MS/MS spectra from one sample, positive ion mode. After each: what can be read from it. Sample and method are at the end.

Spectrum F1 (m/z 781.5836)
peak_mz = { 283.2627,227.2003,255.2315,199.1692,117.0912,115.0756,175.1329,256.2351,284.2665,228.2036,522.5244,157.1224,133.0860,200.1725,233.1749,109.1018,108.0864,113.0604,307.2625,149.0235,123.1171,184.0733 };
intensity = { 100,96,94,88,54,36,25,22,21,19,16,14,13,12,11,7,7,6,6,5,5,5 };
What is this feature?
Low-mass fragments fit 117.0912 C6H13O2+, 115.0756 C6H11O2+, 113.0604 C6H9O2+, 109.1018 C8H13+. RT 51.1 min.

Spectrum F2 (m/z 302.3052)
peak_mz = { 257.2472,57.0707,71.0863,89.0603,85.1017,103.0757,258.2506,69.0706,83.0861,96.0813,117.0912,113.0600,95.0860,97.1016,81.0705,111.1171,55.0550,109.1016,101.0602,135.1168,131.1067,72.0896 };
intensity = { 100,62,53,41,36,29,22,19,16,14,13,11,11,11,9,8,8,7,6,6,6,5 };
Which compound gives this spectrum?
Low-mass fragments fit 103.0757 C5H11O2+, 101.0602 C5H9O2+, 97.1016 C7H13+, 96.0813 C6H10N+, 95.0860 C7H11+, 89.0603 C4H9O2+, 85.1017 C6H13+, 83.0861 C6H11+, 81.0705 C6H9+, 71.0863 C5H11+, 69.0706 C5H9+, 57.0707 C4H9+, 55.0550 C4H7+. Often a marker: 89.0603 (polyethylene glycol unit); isomers are possible. RT 51.1 min.

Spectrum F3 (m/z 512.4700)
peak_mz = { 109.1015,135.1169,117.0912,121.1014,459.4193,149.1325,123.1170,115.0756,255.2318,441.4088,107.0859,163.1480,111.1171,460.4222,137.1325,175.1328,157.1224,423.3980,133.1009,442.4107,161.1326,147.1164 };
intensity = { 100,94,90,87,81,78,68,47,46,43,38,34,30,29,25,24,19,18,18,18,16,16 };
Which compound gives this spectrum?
Low-mass fragments fit 161.1326 C12H17+, 149.1325 C11H17+, 137.1325 C10H17+, 135.1169 C10H15+, 123.1170 C9H15+, 121.1014 C9H13+, 115.0756 C6H11O2+, 111.1171 C8H15+, 109.1015 C8H13+, 107.0859 C8H11+. RT 51.1 min.

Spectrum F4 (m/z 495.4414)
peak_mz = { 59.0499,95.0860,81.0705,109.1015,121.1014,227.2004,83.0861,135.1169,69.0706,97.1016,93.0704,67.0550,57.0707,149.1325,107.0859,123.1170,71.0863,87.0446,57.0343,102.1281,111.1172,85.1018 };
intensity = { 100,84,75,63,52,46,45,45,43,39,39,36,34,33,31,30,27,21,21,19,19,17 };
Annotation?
Low-mass fragments fit 149.1325 C11H17+, 135.1169 C10H15+, 123.1170 C9H15+, 121.1014 C9H13+, 111.1172 C8H15+, 109.1015 C8H13+, 107.0859 C8H11+, 102.1281 C6H16N+, 97.1016 C7H13+, 95.0860 C7H11+, 93.0704 C7H9+, 87.0446 C4H7O2+, 85.1018 C6H13+, 83.0861 C6H11+, 81.0705 C6H9+, 71.0863 C5H11+, 69.0706 C5H9+, 67.0550 C5H7+, 59.0499 C3H7O+, 57.0707 C4H9+, 57.0343 C3H5O+. RT 51.1 min.

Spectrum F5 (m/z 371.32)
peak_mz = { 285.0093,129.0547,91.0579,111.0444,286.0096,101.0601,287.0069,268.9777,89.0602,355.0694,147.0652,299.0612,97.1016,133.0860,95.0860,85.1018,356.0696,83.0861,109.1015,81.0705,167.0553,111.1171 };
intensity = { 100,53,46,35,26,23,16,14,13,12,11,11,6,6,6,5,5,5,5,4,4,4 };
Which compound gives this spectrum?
Likely siloxane background ion. Estimated probability 0.95. RT 51.1 min.

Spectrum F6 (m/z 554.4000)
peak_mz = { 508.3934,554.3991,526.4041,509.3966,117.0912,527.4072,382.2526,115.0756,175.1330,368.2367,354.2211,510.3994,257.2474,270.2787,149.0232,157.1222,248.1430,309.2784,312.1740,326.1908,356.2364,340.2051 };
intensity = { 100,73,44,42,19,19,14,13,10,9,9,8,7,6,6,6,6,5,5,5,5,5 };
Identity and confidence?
Low-mass fragments fit 117.0912 C6H13O2+, 115.0756 C6H11O2+. RT 51.2 min.

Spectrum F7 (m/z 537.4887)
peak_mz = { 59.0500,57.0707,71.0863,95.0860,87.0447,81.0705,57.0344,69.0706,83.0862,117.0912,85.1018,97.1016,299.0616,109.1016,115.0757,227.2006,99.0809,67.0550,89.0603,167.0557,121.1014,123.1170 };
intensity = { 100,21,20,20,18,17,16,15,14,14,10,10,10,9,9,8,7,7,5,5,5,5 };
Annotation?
Low-mass fragments fit 115.0757 C6H11O2+, 109.1016 C8H13+, 99.0809 C6H11O+, 97.1016 C7H13+, 95.0860 C7H11+, 89.0603 C4H9O2+, 87.0447 C4H7O2+, 85.1018 C6H13+, 83.0862 C6H11+, 81.0705 C6H9+, 71.0863 C5H11+, 69.0706 C5H9+, 67.0550 C5H7+, 59.0500 C3H7O+, 57.0707 C4H9+, 57.0344 C3H5O+. RT 51.2 min.

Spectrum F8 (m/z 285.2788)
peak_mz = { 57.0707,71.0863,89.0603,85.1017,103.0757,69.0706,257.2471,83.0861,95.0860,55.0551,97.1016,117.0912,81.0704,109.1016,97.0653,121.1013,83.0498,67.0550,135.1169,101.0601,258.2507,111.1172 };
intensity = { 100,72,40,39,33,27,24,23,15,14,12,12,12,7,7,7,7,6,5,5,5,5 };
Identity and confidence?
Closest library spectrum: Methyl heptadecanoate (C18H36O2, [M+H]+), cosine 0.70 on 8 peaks; too weak to name it. Low-mass fragments fit 111.1172 C8H15+, 103.0757 C5H11O2+, 101.0601 C5H9O2+, 97.1016 C7H13+, 89.0603 C4H9O2+, 85.1017 C6H13+, 83.0861 C6H11+, 83.0498 C5H7O+, 81.0704 C6H9+, 71.0863 C5H11+, 69.0706 C5H9+, 67.0550 C5H7+, 57.0707 C4H9+, 55.0551 C4H7+. Often a marker: 89.0603 (polyethylene glycol unit); isomers are possible. RT 51.3 min.

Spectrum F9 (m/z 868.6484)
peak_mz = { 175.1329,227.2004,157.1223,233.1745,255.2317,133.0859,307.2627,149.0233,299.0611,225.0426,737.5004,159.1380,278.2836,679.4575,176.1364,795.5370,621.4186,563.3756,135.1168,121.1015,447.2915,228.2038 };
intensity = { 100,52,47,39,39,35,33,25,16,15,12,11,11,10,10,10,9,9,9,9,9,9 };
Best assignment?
Low-mass fragments fit 135.1168 C10H15+, 121.1015 C9H13+. RT 51.3 min.

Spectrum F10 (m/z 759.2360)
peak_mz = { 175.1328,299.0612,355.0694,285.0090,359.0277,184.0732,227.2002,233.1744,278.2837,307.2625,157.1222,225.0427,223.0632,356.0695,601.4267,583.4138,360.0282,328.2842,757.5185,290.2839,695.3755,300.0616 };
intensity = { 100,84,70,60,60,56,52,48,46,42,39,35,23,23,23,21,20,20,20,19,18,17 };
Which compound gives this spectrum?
Likely siloxane background ion. Estimated probability 0.95. RT 51.4 min.

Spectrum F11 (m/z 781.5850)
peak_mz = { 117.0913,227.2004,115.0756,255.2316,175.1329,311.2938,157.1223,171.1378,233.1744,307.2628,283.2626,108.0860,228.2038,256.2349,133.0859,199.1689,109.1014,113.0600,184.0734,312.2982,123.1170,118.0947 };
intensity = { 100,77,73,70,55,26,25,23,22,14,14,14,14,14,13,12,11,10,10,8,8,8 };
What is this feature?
Low-mass fragments fit 123.1170 C9H15+, 117.0913 C6H13O2+, 115.0756 C6H11O2+, 113.0600 C6H9O2+, 109.1014 C8H13+. RT 51.4 min.

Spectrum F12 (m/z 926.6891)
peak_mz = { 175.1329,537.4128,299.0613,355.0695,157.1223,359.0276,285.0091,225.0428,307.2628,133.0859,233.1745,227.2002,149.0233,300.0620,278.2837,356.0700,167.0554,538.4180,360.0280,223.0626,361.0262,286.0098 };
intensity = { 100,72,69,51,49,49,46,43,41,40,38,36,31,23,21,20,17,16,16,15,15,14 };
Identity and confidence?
Likely siloxane background ion. Estimated probability 0.95. RT 51.4 min.

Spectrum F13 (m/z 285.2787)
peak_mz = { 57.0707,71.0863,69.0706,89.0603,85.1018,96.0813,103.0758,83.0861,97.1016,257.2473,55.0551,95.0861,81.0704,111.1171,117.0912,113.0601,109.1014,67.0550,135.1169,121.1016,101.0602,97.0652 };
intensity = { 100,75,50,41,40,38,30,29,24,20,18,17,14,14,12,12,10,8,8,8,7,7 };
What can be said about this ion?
Low-mass fragments fit 111.1171 C8H15+, 103.0758 C5H11O2+, 101.0602 C5H9O2+, 97.1016 C7H13+, 89.0603 C4H9O2+, 85.1018 C6H13+, 83.0861 C6H11+, 81.0704 C6H9+, 71.0863 C5H11+, 69.0706 C5H9+, 67.0550 C5H7+, 57.0707 C4H9+, 55.0551 C4H7+. Often a marker: 89.0603 (polyethylene glycol unit); isomers are possible. RT 51.5 min.

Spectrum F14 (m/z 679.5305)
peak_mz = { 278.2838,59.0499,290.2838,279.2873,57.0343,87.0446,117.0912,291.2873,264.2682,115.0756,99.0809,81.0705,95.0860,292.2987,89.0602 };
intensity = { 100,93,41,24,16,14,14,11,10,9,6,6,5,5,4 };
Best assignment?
Low-mass fragments fit 115.0756 C6H11O2+, 99.0809 C6H11O+, 87.0446 C4H7O2+, 81.0705 C6H9+, 59.0499 C3H7O+, 57.0343 C3H5O+. RT 51.5 min.

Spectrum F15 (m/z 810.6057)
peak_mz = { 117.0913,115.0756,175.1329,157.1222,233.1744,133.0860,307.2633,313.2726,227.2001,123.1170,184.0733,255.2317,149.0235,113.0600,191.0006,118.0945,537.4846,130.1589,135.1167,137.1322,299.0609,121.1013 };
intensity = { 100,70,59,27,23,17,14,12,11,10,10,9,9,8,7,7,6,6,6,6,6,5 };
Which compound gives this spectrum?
Low-mass fragments fit 130.1589 C8H20N+, 123.1170 C9H15+, 121.1013 C9H13+, 117.0913 C6H13O2+, 115.0756 C6H11O2+, 113.0600 C6H9O2+. RT 51.5 min.

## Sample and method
Species: Theonella swinhoei
Mass spectrometer: Q Exactive
Preparation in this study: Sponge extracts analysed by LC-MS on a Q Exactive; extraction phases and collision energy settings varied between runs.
Study design: Extracts of Theonella swinhoei (white chemotype) sponges from Israel and Japan were analysed by LC-MS to study production of theonellamide peptides. Runs cover whole sponge, separated cell fractions and different extraction or acquisition settings.
Data set: Theonella swinhoei (white chemotype)
